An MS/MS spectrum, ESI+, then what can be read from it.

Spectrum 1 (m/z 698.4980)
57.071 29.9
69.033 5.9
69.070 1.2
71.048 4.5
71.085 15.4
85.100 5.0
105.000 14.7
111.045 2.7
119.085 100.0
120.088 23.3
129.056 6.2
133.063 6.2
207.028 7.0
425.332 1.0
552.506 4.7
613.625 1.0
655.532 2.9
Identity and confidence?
Tentative composition C42H68NO7+. A better scan would help confirm this. Retention 10.6 min.

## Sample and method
Instrument: 6545 Q-TOF LC/MS
Run type: blank
Method: Agilent 6545 Q-TOF LC/MS
Data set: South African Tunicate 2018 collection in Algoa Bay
